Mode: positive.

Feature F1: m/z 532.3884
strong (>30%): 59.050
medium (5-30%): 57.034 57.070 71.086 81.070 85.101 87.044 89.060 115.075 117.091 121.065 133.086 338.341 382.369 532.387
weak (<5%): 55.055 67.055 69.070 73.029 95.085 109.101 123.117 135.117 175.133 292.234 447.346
Fragments with one fitting formula: 121.065 C8H9O+, 117.091 C6H13O2+, 115.075 C6H11O2+, 89.060 C4H9O2+, 87.044 C4H7O2+, 85.101 C6H13+, 81.070 C6H9+, 71.086 C5H11+, 59.050 C3H7O+, 57.070 C4H9+, 57.034 C3H5O+. Commonly read as 89.060 (polyethylene glycol unit), though other structures fit. No confident formula. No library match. Retention 439 s.

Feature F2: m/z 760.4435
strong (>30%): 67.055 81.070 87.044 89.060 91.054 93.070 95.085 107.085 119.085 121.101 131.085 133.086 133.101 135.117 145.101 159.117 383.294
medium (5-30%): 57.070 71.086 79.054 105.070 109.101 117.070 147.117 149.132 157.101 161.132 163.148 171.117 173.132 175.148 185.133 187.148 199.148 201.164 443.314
Fragments with one fitting formula: 173.132 C13H17+, 171.117 C13H15+, 163.148 C12H19+, 161.132 C12H17+, 159.117 C12H15+, 157.101 C12H13+, 149.132 C11H17+, 147.117 C11H15+, 145.101 C11H13+, 135.117 C10H15+, 131.085 C10H11+, 119.085 C9H11+, 117.070 C9H9+, 109.101 C8H13+, 107.085 C8H11+, 105.070 C8H9+, 95.085 C7H11+, 93.070 C7H9+, 91.054 C7H7+, 89.060 C4H9O2+, 87.044 C4H7O2+, 81.070 C6H9+, 79.054 C6H7+, 71.086 C5H11+, 67.055 C5H7+, 57.070 C4H9+. Commonly read as 91.054 (benzyl or tropylium), 89.060 (polyethylene glycol unit), though other structures fit. No confident formula. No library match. Retention 439 s.

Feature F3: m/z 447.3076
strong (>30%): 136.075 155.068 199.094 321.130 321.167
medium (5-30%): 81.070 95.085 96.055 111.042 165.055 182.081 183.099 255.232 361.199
Likely formula C25H44O5 ([M+Na]+, ion C25H44NaO5+). This ion alone may not settle the call. (p = 0.86). Retention 440 s.
Assigned peaks: 361.199 C19H30NaO5+ (loss of C6H14) | 321.167 C16H26NaO5+ | 255.232 C16H31O2+ | 199.094 C8H16NaO4+ | 183.099 C8H16NaO3+ | 165.055 C9H9O3+ | 155.068 C6H12NaO3+ | 111.042 C4H8NaO2+ | 95.085 C7H11+ | 81.070 C6H9+

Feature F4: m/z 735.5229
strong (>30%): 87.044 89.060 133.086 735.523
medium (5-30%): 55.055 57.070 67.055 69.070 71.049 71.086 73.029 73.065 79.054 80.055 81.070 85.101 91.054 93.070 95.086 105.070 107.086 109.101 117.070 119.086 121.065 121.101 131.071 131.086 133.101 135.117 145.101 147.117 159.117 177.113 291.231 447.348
Tentative composition C37H76NaO12+. This ion alone may not settle the call. (p = 0.70). Retention 440 s.
Assigned peaks: 735.523 precursor | 291.231 C19H31O2+ | 177.113 C8H17O4+ | 159.117 C12H15+ | 147.117 C11H15+ | 145.101 C11H13+ | 135.117 C10H15+ | 131.086 C10H11+ | 131.071 C6H11O3+ | 121.065 C8H9O+ | 119.086 C9H11+ | 117.070 C9H9+ | 109.101 C8H13+ | 107.086 C8H11+ | 105.070 C8H9+ | 95.086 C7H11+ | 93.070 C7H9+ | 91.054 C7H7+ | 89.060 C4H9O2+ | 87.044 C4H7O2+ | 85.101 C6H13+ | 81.070 C6H9+ | 79.054 C6H7+ | 73.065 C4H9O+ | 73.029 C3H5O2+ | 71.086 C5H11+ | 71.049 C4H7O+ | 69.070 C5H9+ | 67.055 C5H7+ | 57.070 C4H9+ | 55.055 C4H7+

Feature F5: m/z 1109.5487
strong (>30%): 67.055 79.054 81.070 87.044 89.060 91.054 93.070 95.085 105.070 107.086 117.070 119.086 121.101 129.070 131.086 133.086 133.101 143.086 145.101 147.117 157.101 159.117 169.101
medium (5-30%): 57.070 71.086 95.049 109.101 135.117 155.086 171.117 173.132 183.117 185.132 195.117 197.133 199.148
Fragments with one fitting formula: 173.132 C13H17+, 171.117 C13H15+, 169.101 C13H13+, 159.117 C12H15+, 157.101 C12H13+, 155.086 C12H11+, 147.117 C11H15+, 145.101 C11H13+, 143.086 C11H11+, 135.117 C10H15+, 131.086 C10H11+, 129.070 C10H9+, 119.086 C9H11+, 117.070 C9H9+, 109.101 C8H13+, 107.086 C8H11+, 105.070 C8H9+, 95.085 C7H11+, 95.049 C6H7O+, 93.070 C7H9+, 91.054 C7H7+, 89.060 C4H9O2+, 87.044 C4H7O2+, 81.070 C6H9+, 79.054 C6H7+, 71.086 C5H11+, 67.055 C5H7+, 57.070 C4H9+. Commonly read as 91.054 (benzyl or tropylium), 89.060 (polyethylene glycol unit), though other structures fit. No confident formula. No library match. Retention 441 s.

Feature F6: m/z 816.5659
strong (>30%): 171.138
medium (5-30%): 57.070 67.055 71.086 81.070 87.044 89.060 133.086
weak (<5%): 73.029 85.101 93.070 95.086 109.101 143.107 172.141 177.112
Tentatively CCCCCCCC(=O)OCCOCCOCCOCCOCCOCCOCCOCCOCCOCCOCCOCCOC(=O)CCCCCCC or a related isomer (C40H78O15, [M+NH4]+). (p = 0.52). Retention 441 s.
Candidates for C40H78O15 [M+NH4]+, with the chance of each: CCCCCCCC(=O)OCCOCCOCCOCCOCCOCCOCCOCCOCCOCCOCCOCCOC(=O)CCCCCCC (0.43) | CCCCCCCCCC(=O)OCCOCCOCCOCCOCCOCCOCCOCCOCCOCCOCCOCCOC(=O)CCCCC (0.12) | CCCCC(CC)C(=O)OCCOCCOCCOCCOCCOCCOCCOCCOCCOCCOCCOCCOC(=O)C(CC)CCCC (0.11) | CCCCCCCC(=O)OCCOCCOCCOCCOCCOCCOCCOCCOCCOCCOCCOCCOC(=O)C(CC)CCCC (0.09) | none of these (0.25)
Assigned peaks: 177.112 C8H17O4+ | 171.138 C10H19O2+ | 109.101 C8H13+ | 89.060 C4H9O2+ | 87.044 C4H7O2+ | 81.070 C6H9+ | 73.029 C3H5O2+ | 71.086 C5H11+ | 67.055 C5H7+ | 57.070 C4H9+

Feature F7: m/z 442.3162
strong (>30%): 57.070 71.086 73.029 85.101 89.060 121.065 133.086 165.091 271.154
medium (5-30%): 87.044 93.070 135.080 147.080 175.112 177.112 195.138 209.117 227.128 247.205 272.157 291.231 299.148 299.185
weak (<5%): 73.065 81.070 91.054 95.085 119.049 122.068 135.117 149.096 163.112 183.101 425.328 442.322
Likely formula C24H40O6 ([M+NH4]+, ion C24H44NO6+). (p = 0.89). Retention 441 s.
Assigned peaks: 299.185 C16H27O5+ | 299.148 C15H23O6+ | 291.231 C19H31O2+ | 271.154 C14H23O5+ | 247.205 C17H27O+ | 227.128 C12H19O4+ | 209.117 C12H17O3+ | 195.138 C12H19O2+ | 183.101 C10H15O3+ | 175.112 C12H15O+ | 165.091 C10H13O2+ | 149.096 C10H13O+ | 147.080 C10H11O+ | 135.080 C9H11O+ | 121.065 C8H9O+ | 95.085 C7H11+ | 93.070 C7H9+ | 87.044 C4H7O2+ | 85.101 C6H13+ | 73.065 C4H9O+ | 73.029 C3H5O2+ | 71.086 C5H11+ | 57.070 C4H9+

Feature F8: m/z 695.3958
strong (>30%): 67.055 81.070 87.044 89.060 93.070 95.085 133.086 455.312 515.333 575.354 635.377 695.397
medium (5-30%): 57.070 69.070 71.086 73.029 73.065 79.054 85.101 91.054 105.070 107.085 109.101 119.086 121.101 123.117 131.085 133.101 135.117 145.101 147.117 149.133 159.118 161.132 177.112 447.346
Mass differences fit C2H4O2 to 635.377, C6H12O6 to 515.333. Fragments with one fitting formula: 161.132 C12H17+, 159.118 C12H15+, 149.133 C11H17+, 147.117 C11H15+, 145.101 C11H13+, 135.117 C10H15+, 131.085 C10H11+, 123.117 C9H15+, 119.086 C9H11+, 109.101 C8H13+, 107.085 C8H11+, 105.070 C8H9+, 95.085 C7H11+, 93.070 C7H9+, 91.054 C7H7+, 89.060 C4H9O2+, 87.044 C4H7O2+, 85.101 C6H13+, 81.070 C6H9+, 79.054 C6H7+, 73.065 C4H9O+, 73.029 C3H5O2+, 71.086 C5H11+, 69.070 C5H9+, 67.055 C5H7+, 57.070 C4H9+. Commonly read as 91.054 (benzyl or tropylium), 89.060 (polyethylene glycol unit), though other structures fit. Formula candidates: C32H59N2O14+ 0.26. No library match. Retention 441 s.

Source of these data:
Sample origin: Homo sapiens
Mass spectrometer: Q Exactive
Study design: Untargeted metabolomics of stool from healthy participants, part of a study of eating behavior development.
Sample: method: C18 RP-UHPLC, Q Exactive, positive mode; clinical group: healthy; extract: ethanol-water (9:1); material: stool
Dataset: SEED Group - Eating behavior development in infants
